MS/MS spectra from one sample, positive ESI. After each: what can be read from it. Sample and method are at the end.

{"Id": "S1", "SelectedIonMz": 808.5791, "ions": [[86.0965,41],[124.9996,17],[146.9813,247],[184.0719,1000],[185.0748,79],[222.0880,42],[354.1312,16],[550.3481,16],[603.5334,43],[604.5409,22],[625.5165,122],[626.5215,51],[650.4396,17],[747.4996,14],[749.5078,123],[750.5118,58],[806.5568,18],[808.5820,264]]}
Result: Best ion formula, uncertain: C46H83NO8P+. This scan alone may not settle the call. Confidence 0.64. Observed at 592 s.
Peaks:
  808.5820 C46H83NO8P+ precursor
  749.5078 C43H74O8P+ (C3H9N lost)
  603.5334 C39H71O4+
  222.0880 C8H17NO4P+
  86.0965 C5H12N+

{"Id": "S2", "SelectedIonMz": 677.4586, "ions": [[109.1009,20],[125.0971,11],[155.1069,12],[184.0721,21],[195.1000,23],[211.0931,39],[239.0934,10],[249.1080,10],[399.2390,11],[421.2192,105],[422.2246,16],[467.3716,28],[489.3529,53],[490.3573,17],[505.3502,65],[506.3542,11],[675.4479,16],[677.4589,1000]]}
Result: Best ion formula, uncertain: C37H66NaO9+. Observed at 605 s.
Peaks:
  677.4589 C37H66NaO9+ precursor
  489.3529 C28H50NaO5+
  421.2192 C21H34NaO7+
  399.2390 C21H35O7+
  249.1080 C12H18NaO4+
  211.0931 C9H16NaO4+
  155.1069 C9H15O2+
  109.1009 C8H13+

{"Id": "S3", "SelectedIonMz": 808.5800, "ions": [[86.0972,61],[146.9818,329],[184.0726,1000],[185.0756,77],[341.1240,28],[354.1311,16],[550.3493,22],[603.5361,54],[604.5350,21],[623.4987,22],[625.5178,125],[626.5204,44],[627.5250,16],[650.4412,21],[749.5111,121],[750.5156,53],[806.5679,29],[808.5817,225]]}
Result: A weak lead: PC 38:6, C46H80NO8P, [M+H]+. What was isolated is the M+2 isotope of that ion. Confidence 0.51. Observed at 594 s.

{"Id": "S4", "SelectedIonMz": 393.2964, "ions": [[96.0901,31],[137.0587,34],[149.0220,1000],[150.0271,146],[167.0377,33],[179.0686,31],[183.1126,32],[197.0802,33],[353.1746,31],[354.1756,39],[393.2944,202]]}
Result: Composition C22H42NaO4+; not identified further. This scan alone may not settle the call. Observed at 591 s.

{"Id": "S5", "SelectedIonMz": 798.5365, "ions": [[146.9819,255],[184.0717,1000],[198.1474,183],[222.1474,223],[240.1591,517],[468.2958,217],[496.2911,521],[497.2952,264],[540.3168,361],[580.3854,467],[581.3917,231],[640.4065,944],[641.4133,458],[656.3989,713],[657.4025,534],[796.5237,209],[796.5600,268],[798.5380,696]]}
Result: No confident formula. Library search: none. Observed at 603 s.

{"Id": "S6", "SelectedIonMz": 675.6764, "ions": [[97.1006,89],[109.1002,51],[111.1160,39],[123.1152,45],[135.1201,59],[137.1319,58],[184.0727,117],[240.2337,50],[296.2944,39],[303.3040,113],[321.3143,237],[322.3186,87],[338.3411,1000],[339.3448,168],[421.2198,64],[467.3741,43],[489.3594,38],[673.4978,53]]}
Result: Best ion formula, uncertain: C44H87N2O2+. Confidence 0.54. Observed at 601 s.
Peaks:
  338.3411 C22H44NO+
  321.3143 C22H41O+
  303.3040 C22H39+
  137.1319 C10H17+
  109.1002 C8H13+
  97.1006 C7H13+

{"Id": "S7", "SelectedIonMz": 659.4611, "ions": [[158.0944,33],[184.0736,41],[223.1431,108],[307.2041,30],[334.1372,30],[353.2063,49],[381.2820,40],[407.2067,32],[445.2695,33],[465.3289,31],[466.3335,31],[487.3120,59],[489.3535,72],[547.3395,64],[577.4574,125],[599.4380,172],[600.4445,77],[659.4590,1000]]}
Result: Mass differences fit C2H4O2 to 599.4380. No confident formula. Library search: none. Observed at 601 s.

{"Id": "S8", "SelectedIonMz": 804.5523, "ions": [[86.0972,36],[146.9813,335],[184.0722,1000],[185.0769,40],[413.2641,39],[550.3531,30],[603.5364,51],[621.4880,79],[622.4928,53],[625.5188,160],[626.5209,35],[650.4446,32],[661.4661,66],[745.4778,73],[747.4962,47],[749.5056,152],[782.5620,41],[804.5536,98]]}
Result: Likely the lipid PC 38:7 (C46H78NO8P, [M+H]+). Confidence 0.89. Observed at 588 s.
Peaks:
  804.5536 C46H79NO8P+ precursor
  747.4962 C43H72O8P+ (C3H7N lost)
  745.4778 C43H70O8P+ (C3H9N lost)
  622.4928 C37H69NO4P+

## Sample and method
Instrument: impact
Preparation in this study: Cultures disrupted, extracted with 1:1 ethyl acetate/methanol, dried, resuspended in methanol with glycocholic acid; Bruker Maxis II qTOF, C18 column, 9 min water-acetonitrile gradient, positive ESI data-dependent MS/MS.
Run details: setting: static 24-well plate, 37 C; medium: Soothill artificial sputum medium; time: 72 h; run type: medium control
Title: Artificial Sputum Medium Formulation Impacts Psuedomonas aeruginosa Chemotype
Tags: artificial sputum medium, ASM, Biofilm
